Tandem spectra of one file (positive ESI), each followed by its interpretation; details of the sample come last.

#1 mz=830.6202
dominant [50-100%]:
157.1224 [C9H17O2+]
intermediate [10-50%]:
115.0754 [C6H11O2+],117.0911 [C6H13O2+]
minor [0-10%]:
101.0595,101.0961 [C6H13O+],113.0598,123.0416,123.0804,137.0572,158.1256,159.1380,175.1332 [C9H19O3+],181.0837,193.0842,197.0779,209.0784,215.1642 [C12H23O3+],233.1746,362.0988,455.3511,760.5257,805.7310
Interpretation: Best ion formula, uncertain: C42H88NO14+. RT = 483 s.
Ranked candidates for C42H84O14 [M+NH4]+: 0.06 C=CCOC(C)COC(C)COC(C)COC(C)COC(C)COC(C)COC(C)COC(C)COC(C)COC(C)COC(C)COC(C)COC(C)CO (in silico); 0.06 C=CCOCC(C)OCC(C)OCC(C)OCC(C)OCC(C)OCC(C)OCC(C)OCC(C)OCC(C)OCC(C)OCC(C)OCC(C)OCC(C)O (in silico); 0.88 something else

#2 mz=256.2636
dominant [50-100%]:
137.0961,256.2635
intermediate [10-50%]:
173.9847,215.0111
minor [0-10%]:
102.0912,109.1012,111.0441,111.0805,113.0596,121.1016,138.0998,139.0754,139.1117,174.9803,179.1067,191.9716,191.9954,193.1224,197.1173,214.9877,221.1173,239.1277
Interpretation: Best ion formula, uncertain: C16H34NO+. This spectrum alone may not be enough to confirm it. RT = 489 s

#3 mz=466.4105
dominant [50-100%]:
133.0859,239.1489 [C10H23O6+]
intermediate [10-50%]:
101.0597 [C5H9O2+],109.1012 [C8H13+],111.0804 [C7H11O+],113.0597 [C6H9O2+],115.0753 [C6H11O2+],123.0416,123.0806 [C8H11O+],177.1123,223.0937
minor [0-10%]:
109.0648 [C7H9O+],121.0624,131.0703 [C6H11O3+],137.0573,137.0957 [C9H13O+],151.0963 [C6H15O4+],193.0831,195.1225 [C8H19O5+],235.1304,237.1096,240.1520
Interpretation: Best ion formula, uncertain: C25H56NO6+. RT = 484 s.
Ranked candidates for C25H52O6 [M+NH4]+: 0.22 CCCCCCCCCCCCCCCOCCOCCOCCOCCOCCO; 0.03 CCCCCCCCCCCCCC(C)OCCOCCOCCOCCOCCO (in silico); 0.75 something else

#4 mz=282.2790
dominant [50-100%]:
247.2419 [C18H31+ loss of H2O + NH3],282.2790 [C18H36NO+ precursor]
intermediate [10-50%]:
100.0756 [C5H10NO+],107.0855 [C8H11+],109.1011 [C8H13+],111.0805 [C7H11O+],111.1168 [C8H15+],114.0914 [C6H12NO+],121.1011 [C9H13+],123.1168 [C9H15+],125.0961 [C8H13O+],128.1069 [C7H14NO+],135.1167 [C10H15+],149.1325 [C11H17+],163.1480,177.1636,265.2524 [C18H33O+ loss of NH3]
minor [0-10%]:
125.1324 [C9H17+],139.1116 [C9H15O+],151.1482 [C11H19+],156.1383 [C9H18NO+],165.1637 [C12H21+]
Interpretation: A weak lead: FA 18:1 amide, C18H35NO, [M+H]+. RT = 493 s

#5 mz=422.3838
dominant [50-100%]:
195.1227 [C8H19O5+]
intermediate [10-50%]:
123.0805 [C8H11O+],133.0859
minor [0-10%]:
101.0597 [C5H9O2+],109.0647 [C7H9O+],109.1012 [C8H13+],113.0596 [C6H9O2+],115.0754 [C6H11O2+],123.0416,134.0896,137.0959 [C9H13O+],151.0967 [C6H15O4+],169.0853,177.1120,193.0837,196.1255,209.0782,237.1096,239.1486,251.1250,293.1357,381.1877
Interpretation: Ion C23H52NO5+, likely [M+NH4]+ of C23H48O5; structure open. RT = 485 s.
Ranked candidates for C23H48O5 [M+NH4]+: 0.48 2-[2-[2-(2-pentadecoxyethoxy)ethoxy]ethoxy]ethanol, CCCCCCCCCCCCCCCOCCOCCOCCOCCO; 0.52 something else

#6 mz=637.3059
dominant [50-100%]:
525.1801 [C25H35O8P2+],581.2429 [C29H43O8P2+ loss of C4H8]
intermediate [10-50%]:
393.0861 [C15H23O8P2+],582.2463
minor [0-10%]:
147.1167,239.0468,337.0235 [C11H15O8P2+],469.1176 [C21H27O8P2+],526.1834,637.3054 [C33H51O8P2+ precursor]
Interpretation: Best ion formula, uncertain: C33H51O8P2+. RT = 496 s.
Ranked candidates for C33H50O8P2 [M+H]+: 0.47 CC(C)(C)c1ccc(OP2(=O)OCC3(CO2)COP(=O)(Oc2ccc(C(C)(C)C)cc2C(C)(C)C)OC3)c(C(C)(C)C)c1; 0.53 something else

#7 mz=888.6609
dominant [50-100%]:
157.1223 [C9H17O2+]
intermediate [10-50%]:
115.0753 [C6H11O2+],117.0910 [C6H13O2+]
minor [0-10%]:
101.0961 [C6H13O+],116.0784,123.0416,123.0804 [C8H11O+],137.0573,158.1258,169.0862,175.1327 [C9H19O3+],181.0833,187.9575,197.0787,209.0789,215.1643 [C12H23O3+],237.1084,283.0186,311.6849,312.8295,366.6758,749.5689
Interpretation: Best ion formula, uncertain: C45H94NO15+. RT = 491 s

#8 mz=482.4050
dominant [50-100%]:
133.0859,283.1751 [C12H27O7+]
intermediate [10-50%]:
177.1122
minor [0-10%]:
101.0597,109.1013,113.0597,115.0755,123.0417,123.0804,130.0864,131.0703,134.0893,137.0573,179.0675,181.0838,195.1226 [C8H19O5+],221.1383,235.1304,237.1098,239.1488 [C10H23O6+],284.1783,441.2972
Interpretation: Ion C25H56NO7+, likely [M+NH4]+ of C25H52O7; structure open. Class: Organooxygen compounds. RT = 482 s.
Ranked candidates for C25H52O7 [M+NH4]+: 0.24 CCCCCCCCCCCCCOCCOCCOCCOCCOCCOCCO; 0.08 CCCCCCCCCCCC(C)OCCOCCOCCOCCOCCOCCO (in silico); 0.68 something else

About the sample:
Source: Streptomyces sp.
Acquired on: Q Exactive
Time: 14 days
Medium: ISP-2 agar
Material: culture extract
Method: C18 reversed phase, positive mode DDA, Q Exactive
Extract: methanol
Title: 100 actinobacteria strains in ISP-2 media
